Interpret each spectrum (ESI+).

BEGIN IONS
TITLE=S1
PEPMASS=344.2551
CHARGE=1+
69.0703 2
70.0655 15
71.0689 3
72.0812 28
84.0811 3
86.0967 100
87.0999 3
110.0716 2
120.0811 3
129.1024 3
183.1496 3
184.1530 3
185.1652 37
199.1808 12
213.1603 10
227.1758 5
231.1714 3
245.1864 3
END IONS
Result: Tentatively Val-Leu-Ile, CCC(C)C(NC(=O)C(CC(C)C)NC(=O)C(N)C(C)C)C(=O)O or a related isomer (C17H33N3O4, [M+H]+). Class: Polypeptides. (p = 0.52). Observed at 166 s.
Peak formulas, by exact mass: 227.1758 C12H23N2O2+ | 213.1603 C11H21N2O2+ | 199.1808 C11H23N2O+ | 185.1652 C10H21N2O+ | 86.0967 C5H12N+ | 72.0812 C4H10N+ | 70.0655 C4H8N+
Chance of each structure for C17H33N3O4 [M+H]+: Val-Ile-Ile, CCC(C)C(NC(=O)C(NC(=O)C(N)C(C)C)C(C)CC)C(=O)O, p=0.06 | Val-Ile-Leu, CCC(C)C(NC(=O)C(N)C(C)C)C(=O)NC(CC(C)C)C(=O)O, p=0.04 | Val-Leu-Ile, CCC(C)C(NC(=O)C(CC(C)C)NC(=O)C(N)C(C)C)C(=O)O, p=0.03 | not listed, p=0.87

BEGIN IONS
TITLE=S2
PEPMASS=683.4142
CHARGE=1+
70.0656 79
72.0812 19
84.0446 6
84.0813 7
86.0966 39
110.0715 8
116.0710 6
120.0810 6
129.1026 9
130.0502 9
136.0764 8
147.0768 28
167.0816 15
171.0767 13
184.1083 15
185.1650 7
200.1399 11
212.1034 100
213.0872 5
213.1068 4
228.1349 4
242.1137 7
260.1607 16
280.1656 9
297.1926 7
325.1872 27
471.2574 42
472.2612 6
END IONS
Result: By mass alone: 171.0767 C7H11N2O3+, 147.0768 C5H11N2O3+, 136.0764 C8H10NO+, 130.0502 C5H8NO3+, 120.0810 C8H10N+, 116.0710 C5H10NO2+, 110.0715 C5H8N3+, 86.0966 C5H12N+, 84.0813 C5H10N+, 84.0446 C4H6NO+, 72.0812 C4H10N+, 70.0656 C4H8N+. Often a marker: 86.0966 (leucine or isoleucine immonium), 70.0656 (proline immonium); isomers are possible. Observed at 167 s.

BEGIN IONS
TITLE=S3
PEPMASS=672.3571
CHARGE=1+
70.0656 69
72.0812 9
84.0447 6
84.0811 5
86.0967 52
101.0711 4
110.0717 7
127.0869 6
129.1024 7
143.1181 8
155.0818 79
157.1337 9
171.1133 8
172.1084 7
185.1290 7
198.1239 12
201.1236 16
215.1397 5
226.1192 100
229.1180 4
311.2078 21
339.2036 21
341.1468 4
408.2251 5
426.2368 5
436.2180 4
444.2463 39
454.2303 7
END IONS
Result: Ion formula probably C29H50N7O11+. (p = 0.62). Observed at 168 s.
Peak formulas, by exact mass: 341.1468 C14H21N4O6+ | 339.2036 C16H27N4O4+ | 229.1180 C10H17N2O4+ | 226.1192 C10H16N3O3+ | 215.1397 C10H19N2O3+ | 201.1236 C9H17N2O3+ | 198.1239 C9H16N3O2+ | 185.1290 C9H17N2O2+ | 172.1084 C7H14N3O2+ | 171.1133 C8H15N2O2+ | 157.1337 C8H17N2O+ | 155.0818 C7H11N2O2+ | 143.1181 C7H15N2O+ | 127.0869 C6H11N2O+ | 110.0717 C5H8N3+ | 101.0711 C4H9N2O+ | 86.0967 C5H12N+ | 84.0811 C5H10N+ | 84.0447 C4H6NO+ | 72.0812 C4H10N+ | 70.0656 C4H8N+

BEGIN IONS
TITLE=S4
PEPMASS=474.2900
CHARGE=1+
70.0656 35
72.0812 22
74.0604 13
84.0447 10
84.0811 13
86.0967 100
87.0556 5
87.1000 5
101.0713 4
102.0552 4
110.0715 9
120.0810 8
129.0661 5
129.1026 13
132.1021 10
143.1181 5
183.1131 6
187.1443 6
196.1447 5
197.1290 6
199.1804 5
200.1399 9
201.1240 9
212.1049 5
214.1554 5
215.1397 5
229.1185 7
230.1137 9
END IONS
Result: By mass alone: 143.1181 C7H15N2O+, 132.1021 C6H14NO2+, 120.0810 C8H10N+, 110.0715 C5H8N3+, 86.0967 C5H12N+, 84.0811 C5H10N+, 84.0447 C4H6NO+, 74.0604 C3H8NO+, 72.0812 C4H10N+, 70.0656 C4H8N+. Often a marker: 86.0967 (leucine or isoleucine immonium), 70.0656 (proline immonium); isomers are possible. Observed at 168 s.

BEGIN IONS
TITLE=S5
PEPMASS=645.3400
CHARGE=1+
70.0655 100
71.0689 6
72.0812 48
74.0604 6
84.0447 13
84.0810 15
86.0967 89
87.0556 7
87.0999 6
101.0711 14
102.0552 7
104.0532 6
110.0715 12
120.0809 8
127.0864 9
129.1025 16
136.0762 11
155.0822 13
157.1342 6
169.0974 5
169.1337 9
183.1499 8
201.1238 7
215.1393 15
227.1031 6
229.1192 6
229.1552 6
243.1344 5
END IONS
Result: By mass alone: 169.0974 C8H13N2O2+, 157.1342 C8H17N2O+, 136.0762 C8H10NO+, 120.0809 C8H10N+, 110.0715 C5H8N3+, 102.0552 C4H8NO2+, 101.0711 C4H9N2O+, 87.0556 C3H7N2O+, 86.0967 C5H12N+, 84.0810 C5H10N+, 84.0447 C4H6NO+, 74.0604 C3H8NO+, 72.0812 C4H10N+, 70.0655 C4H8N+. Often a marker: 86.0967 (leucine or isoleucine immonium), 70.0655 (proline immonium); isomers are possible. Observed at 168 s.

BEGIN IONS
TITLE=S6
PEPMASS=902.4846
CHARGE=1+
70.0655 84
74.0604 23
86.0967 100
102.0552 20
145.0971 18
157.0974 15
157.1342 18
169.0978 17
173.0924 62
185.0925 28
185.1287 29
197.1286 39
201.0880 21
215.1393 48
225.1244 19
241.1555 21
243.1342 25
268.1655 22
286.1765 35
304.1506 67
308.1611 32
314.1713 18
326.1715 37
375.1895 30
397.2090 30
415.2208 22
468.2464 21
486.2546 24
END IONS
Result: Ion formula probably C39H68N9O15+. (p = 0.66). Observed at 169 s.
Peak formulas, by exact mass: 314.1713 C14H24N3O5+ | 304.1506 C12H22N3O6+ | 286.1765 C13H24N3O4+ | 268.1655 C13H22N3O3+ | 243.1342 C11H19N2O4+ | 241.1555 C12H21N2O3+ | 225.1244 C11H17N2O3+ | 215.1393 C10H19N2O3+ | 197.1286 C10H17N2O2+ | 185.1287 C9H17N2O2+ | 185.0925 C8H13N2O3+ | 173.0924 C7H13N2O3+ | 169.0978 C8H13N2O2+ | 157.1342 C8H17N2O+ | 157.0974 C7H13N2O2+ | 145.0971 C6H13N2O2+ | 102.0552 C4H8NO2+ | 86.0967 C5H12N+ | 74.0604 C3H8NO+ | 70.0655 C4H8N+

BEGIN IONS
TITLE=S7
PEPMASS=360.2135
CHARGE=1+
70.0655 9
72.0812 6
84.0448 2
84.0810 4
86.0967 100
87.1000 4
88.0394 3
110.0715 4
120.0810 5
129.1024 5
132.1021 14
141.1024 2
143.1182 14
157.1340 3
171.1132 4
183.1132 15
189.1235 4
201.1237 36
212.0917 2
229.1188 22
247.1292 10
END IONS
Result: Tentatively Leu-Asp-Ile, CCC(C)C(NC(=O)C(CC(=O)O)NC(=O)C(N)CC(C)C)C(=O)O or a related isomer (C16H29N3O6, [M+H]+). (p = 0.51). Observed at 169 s.
Peak formulas, by exact mass: 247.1292 C10H19N2O5+ | 229.1188 C10H17N2O4+ | 201.1237 C9H17N2O3+ | 189.1235 C8H17N2O3+ | 183.1132 C9H15N2O2+ | 143.1182 C7H15N2O+ | 132.1021 C6H14NO2+ | 120.0810 C8H10N+ | 110.0715 C5H8N3+ | 86.0967 C5H12N+ | 72.0812 C4H10N+ | 70.0655 C4H8N+
Chance of each structure for C16H29N3O6 [M+H]+: Ile-Asp-Ile, CCC(C)C(N)C(=O)NC(CC(=O)O)C(=O)NC(C(=O)O)C(C)CC, p=0.13 | Leu-Asp-Ile, CCC(C)C(NC(=O)C(CC(=O)O)NC(=O)C(N)CC(C)C)C(=O)O, p=0.08 | Ile-Asp-Leu, CCC(C)C(N)C(=O)NC(CC(=O)O)C(=O)NC(CC(C)C)C(=O)O, p=0.06 | Leu-Asp-Leu, CC(C)CC(N)C(=O)NC(CC(=O)O)C(=O)NC(CC(C)C)C(=O)O, p=0.06 | not listed, p=0.67

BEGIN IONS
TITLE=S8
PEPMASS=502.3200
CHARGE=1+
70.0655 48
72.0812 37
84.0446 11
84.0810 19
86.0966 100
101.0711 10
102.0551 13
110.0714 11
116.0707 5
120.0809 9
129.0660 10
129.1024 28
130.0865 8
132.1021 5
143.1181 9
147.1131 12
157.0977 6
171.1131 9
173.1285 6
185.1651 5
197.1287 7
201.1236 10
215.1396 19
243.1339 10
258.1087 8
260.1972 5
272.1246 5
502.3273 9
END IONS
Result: By mass alone: 171.1131 C8H15N2O2+, 157.0977 C7H13N2O2+, 147.1131 C6H15N2O2+, 143.1181 C7H15N2O+, 130.0865 C6H12NO2+, 129.0660 C5H9N2O2+, 120.0809 C8H10N+, 110.0714 C5H8N3+, 102.0551 C4H8NO2+, 101.0711 C4H9N2O+, 86.0966 C5H12N+, 84.0810 C5H10N+, 84.0446 C4H6NO+, 72.0812 C4H10N+, 70.0655 C4H8N+. Often a marker: 86.0966 (leucine or isoleucine immonium), 84.0810 (lysine or pipecolate immonium), 70.0655 (proline immonium); isomers are possible. Observed at 169 s.

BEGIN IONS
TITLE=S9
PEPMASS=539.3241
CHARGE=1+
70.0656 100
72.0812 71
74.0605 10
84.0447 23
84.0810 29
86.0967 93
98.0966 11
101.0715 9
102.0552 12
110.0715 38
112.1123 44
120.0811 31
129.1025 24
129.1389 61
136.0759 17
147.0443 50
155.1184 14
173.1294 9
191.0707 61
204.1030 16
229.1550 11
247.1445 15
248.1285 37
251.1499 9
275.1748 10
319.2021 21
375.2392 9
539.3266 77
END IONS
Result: C30H43N4O5+; most likely C30H42N4O5 as [M+H]+. No structure assigned. A better scan would help confirm this. (p = 0.82). Observed at 170 s.
Peak formulas, by exact mass: 539.3266 C30H43N4O5+ (precursor) | 375.2392 C20H31N4O3+ | 319.2021 C18H27N2O3+ | 275.1748 C16H23N2O2+ | 251.1499 C12H19N4O2+ | 248.1285 C14H18NO3+ | 247.1445 C14H19N2O2+ | 229.1550 C11H21N2O3+ | 204.1030 C12H14NO2+ | 191.0707 C11H11O3+ | 173.1294 C8H17N2O2+ | 155.1184 C8H15N2O+ | 147.0443 C9H7O2+ | 136.0759 C8H10NO+ | 129.1389 C7H17N2+ | 120.0811 C8H10N+ | 112.1123 C7H14N+ | 110.0715 C5H8N3+ | 102.0552 C4H8NO2+ | 101.0715 C4H9N2O+ | 98.0966 C6H12N+ | 86.0967 C5H12N+ | 84.0810 C5H10N+ | 84.0447 C4H6NO+ | 74.0605 C3H8NO+ | 72.0812 C4H10N+ | 70.0656 C4H8N+

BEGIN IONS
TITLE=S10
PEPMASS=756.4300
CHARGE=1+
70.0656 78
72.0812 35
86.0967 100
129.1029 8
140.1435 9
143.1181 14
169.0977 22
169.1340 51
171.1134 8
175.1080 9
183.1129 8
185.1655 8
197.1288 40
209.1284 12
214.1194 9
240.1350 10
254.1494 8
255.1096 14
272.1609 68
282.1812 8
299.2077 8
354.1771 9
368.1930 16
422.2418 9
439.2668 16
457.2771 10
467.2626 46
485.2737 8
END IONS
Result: By mass alone: 171.1134 C8H15N2O2+, 169.1340 C9H17N2O+, 169.0977 C8H13N2O2+, 143.1181 C7H15N2O+, 140.1435 C9H18N+, 86.0967 C5H12N+, 72.0812 C4H10N+, 70.0656 C4H8N+. Often a marker: 86.0967 (leucine or isoleucine immonium), 70.0656 (proline immonium); isomers are possible. Observed at 170 s.

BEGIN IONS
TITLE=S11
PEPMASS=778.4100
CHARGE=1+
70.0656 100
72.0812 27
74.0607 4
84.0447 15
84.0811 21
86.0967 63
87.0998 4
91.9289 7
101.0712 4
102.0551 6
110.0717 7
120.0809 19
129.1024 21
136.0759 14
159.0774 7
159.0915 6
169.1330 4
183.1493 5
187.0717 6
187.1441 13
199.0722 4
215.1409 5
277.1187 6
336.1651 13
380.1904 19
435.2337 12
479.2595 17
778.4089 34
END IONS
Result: Ion formula probably C35H56N9O11+. Another ion of the same compound would help confirm this. (p = 0.71). Observed at 171 s.
Peak formulas, by exact mass: 778.4089 C35H56N9O11+ (precursor) | 336.1651 C14H26NO8+ | 277.1187 C14H17N2O4+ | 187.1441 C9H19N2O2+ | 187.0717 C7H11N2O4+ | 183.1493 C10H19N2O+ | 169.1330 C9H17N2O+ | 159.0915 C10H11N2+ | 159.0774 C6H11N2O3+ | 136.0759 C8H10NO+ | 120.0809 C8H10N+ | 110.0717 C5H8N3+ | 102.0551 C4H8NO2+ | 101.0712 C4H9N2O+ | 86.0967 C5H12N+ | 84.0811 C5H10N+ | 84.0447 C4H6NO+ | 74.0607 C3H8NO+ | 72.0812 C4H10N+ | 70.0656 C4H8N+

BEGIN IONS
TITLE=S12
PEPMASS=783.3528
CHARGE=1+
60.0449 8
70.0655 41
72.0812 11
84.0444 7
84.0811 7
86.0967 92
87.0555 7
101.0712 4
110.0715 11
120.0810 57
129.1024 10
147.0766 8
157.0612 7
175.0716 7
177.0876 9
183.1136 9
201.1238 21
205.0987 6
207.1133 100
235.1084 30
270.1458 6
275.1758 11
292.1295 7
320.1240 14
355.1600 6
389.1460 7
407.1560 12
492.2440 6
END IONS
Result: By mass alone: 157.0612 C6H9N2O3+, 147.0766 C5H11N2O3+, 120.0810 C8H10N+, 110.0715 C5H8N3+, 87.0555 C3H7N2O+, 86.0967 C5H12N+, 84.0811 C5H10N+, 84.0444 C4H6NO+, 72.0812 C4H10N+, 70.0655 C4H8N+, 60.0449 C2H6NO+. Often a marker: 120.0810 (phenylalanine immonium), 86.0967 (leucine or isoleucine immonium), 70.0655 (proline immonium); isomers are possible. Observed at 171 s.

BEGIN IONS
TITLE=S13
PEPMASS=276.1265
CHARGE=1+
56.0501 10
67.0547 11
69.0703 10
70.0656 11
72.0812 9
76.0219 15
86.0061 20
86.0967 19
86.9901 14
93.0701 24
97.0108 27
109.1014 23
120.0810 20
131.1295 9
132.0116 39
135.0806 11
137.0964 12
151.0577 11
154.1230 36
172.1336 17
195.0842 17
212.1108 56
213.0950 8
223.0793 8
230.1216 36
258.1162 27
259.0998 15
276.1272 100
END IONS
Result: [M+H]+ of C12H21NO4S; best candidate, uncertain: 2-(7-carboxyheptyl)-1,3-thiazolidine-4-carboxylic acid, O=C(O)CCCCCCCC1NC(C(=O)O)CS1. Class: Carboxylic acids and derivatives. (p = 0.68). Observed at 171 s.
Peak formulas, by exact mass: 276.1272 C12H22NO4S+ (precursor) | 259.0998 C12H19O4S+ | 258.1162 C12H20NO3S+ | 230.1216 C11H20NO2S+ | 223.0793 C12H15O2S+ | 213.0950 C11H17O2S+ | 212.1108 C11H18NOS+ | 195.0842 C11H15OS+ | 172.1336 C9H18NO2+ | 154.1230 C9H16NO+ | 151.0577 C9H11S+ | 137.0964 C9H13O+ | 135.0806 C9H11O+ | 132.0116 C4H6NO2S+ | 120.0810 C8H10N+ | 109.1014 C8H13+ | 97.0108 C5H5S+ | 93.0701 C7H9+ | 86.9901 C3H3OS+ | 86.0967 C5H12N+ | 86.0061 C3H4NS+ | 76.0219 C2H6NS+ | 72.0812 C4H10N+ | 70.0656 C4H8N+ | 69.0703 C5H9+ | 67.0547 C5H7+ | 56.0501 C3H6N+
Chance of each structure for C12H21NO4S [M+H]+: 2-(7-carboxyheptyl)-1,3-thiazolidine-4-carboxylic acid, O=C(O)CCCCCCCC1NC(C(=O)O)CS1, p=0.68 | not listed, p=0.32

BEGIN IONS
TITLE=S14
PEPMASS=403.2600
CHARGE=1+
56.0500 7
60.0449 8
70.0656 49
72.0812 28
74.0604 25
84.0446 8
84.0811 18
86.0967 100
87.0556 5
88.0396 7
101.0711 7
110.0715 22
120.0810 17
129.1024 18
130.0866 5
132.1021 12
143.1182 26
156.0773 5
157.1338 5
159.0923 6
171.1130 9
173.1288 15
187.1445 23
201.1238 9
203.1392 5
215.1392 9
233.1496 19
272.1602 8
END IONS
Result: Formula candidates: C23H35N2O4+ 0.73. If right, neutral C23H34N2O4, [M+H]+. Under C23H35N2O4+: fragments: 233.1496 C10H21N2O4+, 215.1392 C10H19N2O3+, 203.1392 C9H19N2O3+, 201.1238 C9H17N2O3+, 187.1445 C9H19N2O2+, 173.1288 C8H17N2O2+, 171.1130 C8H15N2O2+, 159.0923 C10H11N2+, 157.1338 C8H17N2O+, 143.1182 C7H15N2O+, 132.1021 C6H14NO2+, 130.0866 C6H12NO2+, 120.0810 C8H10N+, 101.0711 C4H9N2O+, 88.0396 C3H6NO2+, 87.0556 C3H7N2O+, 86.0967 C5H12N+, 84.0811 C5H10N+, 84.0446 C4H6NO+, 74.0604 C3H8NO+, 72.0812 C4H10N+, 70.0656 C4H8N+, 60.0449 C2H6NO+, 56.0500 C3H6N+. Observed at 172 s.

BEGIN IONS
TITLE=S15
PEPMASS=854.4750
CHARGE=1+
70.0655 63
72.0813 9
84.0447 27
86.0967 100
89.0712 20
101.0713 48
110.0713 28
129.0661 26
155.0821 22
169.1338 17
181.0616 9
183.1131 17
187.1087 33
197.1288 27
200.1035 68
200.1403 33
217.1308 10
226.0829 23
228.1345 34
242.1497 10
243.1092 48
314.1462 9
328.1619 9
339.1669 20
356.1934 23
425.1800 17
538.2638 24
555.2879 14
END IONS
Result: C37H64N11O12+; most likely C37H63N11O12 as [M+H]+. No structure assigned. (p = 0.88). Observed at 172 s.
Peak formulas, by exact mass: 243.1092 C9H15N4O4+ | 242.1497 C11H20N3O3+ | 228.1345 C10H18N3O3+ | 200.1403 C9H18N3O2+ | 200.1035 C8H14N3O3+ | 197.1288 C10H17N2O2+ | 187.1087 C8H15N2O3+ | 183.1131 C9H15N2O2+ | 181.0616 C8H9N2O3+ | 169.1338 C9H17N2O+ | 155.0821 C7H11N2O2+ | 129.0661 C5H9N2O2+ | 110.0713 C5H8N3+ | 101.0713 C4H9N2O+ | 89.0712 C3H9N2O+ | 86.0967 C5H12N+ | 84.0447 C4H6NO+ | 72.0813 C4H10N+ | 70.0655 C4H8N+

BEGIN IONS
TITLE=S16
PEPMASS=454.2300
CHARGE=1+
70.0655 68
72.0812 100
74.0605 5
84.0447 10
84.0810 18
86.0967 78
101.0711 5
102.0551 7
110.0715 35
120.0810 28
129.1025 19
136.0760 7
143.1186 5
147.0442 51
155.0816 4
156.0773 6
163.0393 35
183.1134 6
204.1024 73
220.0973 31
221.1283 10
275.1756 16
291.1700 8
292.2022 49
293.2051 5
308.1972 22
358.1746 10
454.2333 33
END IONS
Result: Ion formula probably C20H32N5O7+. Another ion of the same compound would help confirm this. (p = 0.63). Observed at 173 s.
Peak formulas, by exact mass: 454.2333 C20H32N5O7+ (precursor) | 308.1972 C16H26N3O3+ | 292.2022 C16H26N3O2+ | 291.1700 C16H23N2O3+ | 275.1756 C16H23N2O2+ | 221.1283 C12H17N2O2+ | 220.0973 C12H14NO3+ | 204.1024 C12H14NO2+ | 183.1134 C9H15N2O2+ | 163.0393 C9H7O3+ | 156.0773 C6H10N3O2+ | 155.0816 C7H11N2O2+ | 147.0442 C9H7O2+ | 143.1186 C7H15N2O+ | 136.0760 C8H10NO+ | 120.0810 C8H10N+ | 110.0715 C5H8N3+ | 102.0551 C4H8NO2+ | 101.0711 C4H9N2O+ | 86.0967 C5H12N+ | 84.0810 C5H10N+ | 84.0447 C4H6NO+ | 74.0605 C3H8NO+ | 72.0812 C4H10N+ | 70.0655 C4H8N+

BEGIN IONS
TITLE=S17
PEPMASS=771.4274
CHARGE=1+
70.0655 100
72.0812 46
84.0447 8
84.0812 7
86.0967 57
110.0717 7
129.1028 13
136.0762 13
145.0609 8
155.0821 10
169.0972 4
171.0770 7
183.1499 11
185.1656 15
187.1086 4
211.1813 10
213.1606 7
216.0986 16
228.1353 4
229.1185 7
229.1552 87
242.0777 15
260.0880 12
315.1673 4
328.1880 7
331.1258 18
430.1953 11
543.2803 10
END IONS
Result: Ion formula probably C34H59N8O12+. (p = 0.69). Observed at 173 s.
Peak formulas, by exact mass: 260.0880 C9H14N3O6+ | 229.1552 C11H21N2O3+ | 229.1185 C10H17N2O4+ | 228.1353 C10H18N3O3+ | 213.1606 C11H21N2O2+ | 211.1813 C12H23N2O+ | 187.1086 C8H15N2O3+ | 185.1656 C10H21N2O+ | 183.1499 C10H19N2O+ | 171.0770 C7H11N2O3+ | 169.0972 C8H13N2O2+ | 155.0821 C7H11N2O2+ | 145.0609 C5H9N2O3+ | 136.0762 C8H10NO+ | 110.0717 C5H8N3+ | 86.0967 C5H12N+ | 84.0812 C5H10N+ | 84.0447 C4H6NO+ | 72.0812 C4H10N+ | 70.0655 C4H8N+

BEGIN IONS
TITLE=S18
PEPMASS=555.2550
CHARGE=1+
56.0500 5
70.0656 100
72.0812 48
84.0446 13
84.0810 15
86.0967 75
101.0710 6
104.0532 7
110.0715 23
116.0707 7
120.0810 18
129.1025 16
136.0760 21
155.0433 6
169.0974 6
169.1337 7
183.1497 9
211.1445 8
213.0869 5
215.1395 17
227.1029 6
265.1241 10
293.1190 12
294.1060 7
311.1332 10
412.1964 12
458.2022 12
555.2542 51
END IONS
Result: By mass alone: 169.1337 C9H17N2O+, 169.0974 C8H13N2O2+, 136.0760 C8H10NO+, 120.0810 C8H10N+, 116.0707 C5H10NO2+, 110.0715 C5H8N3+, 101.0710 C4H9N2O+, 86.0967 C5H12N+, 84.0810 C5H10N+, 84.0446 C4H6NO+, 72.0812 C4H10N+, 70.0656 C4H8N+, 56.0500 C3H6N+. Often a marker: 136.0760 (tyrosine immonium), 120.0810 (phenylalanine immonium), 110.0715 (histidine immonium); isomers are possible. Formula candidates: C26H39N2O11+ 0.38. Observed at 174 s.

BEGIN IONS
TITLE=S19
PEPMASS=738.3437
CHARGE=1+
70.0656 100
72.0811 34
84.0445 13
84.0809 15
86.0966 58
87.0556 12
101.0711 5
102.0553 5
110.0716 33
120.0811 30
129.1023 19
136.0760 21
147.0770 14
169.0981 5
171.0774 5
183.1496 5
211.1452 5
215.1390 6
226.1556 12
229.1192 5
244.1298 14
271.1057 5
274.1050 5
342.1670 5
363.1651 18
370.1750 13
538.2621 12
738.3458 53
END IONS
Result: Ion formula probably C34H49N7NaO10+. Another ion of the same compound would help confirm this. (p = 0.73). Observed at 174 s.
Peak formulas, by exact mass: 738.3458 C34H49N7NaO10+ (precursor) | 271.1057 C13H16N2NaO3+ | 226.1556 C11H20N3O2+ | 215.1390 C10H19N2O3+ | 183.1496 C10H19N2O+ | 147.0770 C5H11N2O3+ | 136.0760 C8H10NO+ | 120.0811 C8H10N+ | 110.0716 C5H8N3+ | 102.0553 C4H8NO2+ | 101.0711 C4H9N2O+ | 87.0556 C3H7N2O+ | 86.0966 C5H12N+ | 84.0809 C5H10N+ | 84.0445 C4H6NO+ | 72.0811 C4H10N+ | 70.0656 C4H8N+

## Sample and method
Species: Mus musculus
Acquired on: Q Exactive
Preparation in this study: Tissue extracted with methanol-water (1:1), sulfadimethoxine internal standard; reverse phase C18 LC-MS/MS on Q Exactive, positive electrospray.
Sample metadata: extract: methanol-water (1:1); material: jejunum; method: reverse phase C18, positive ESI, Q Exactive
Project: ABX 3D Mouse Plates 1-16
Keywords: 3DMouse
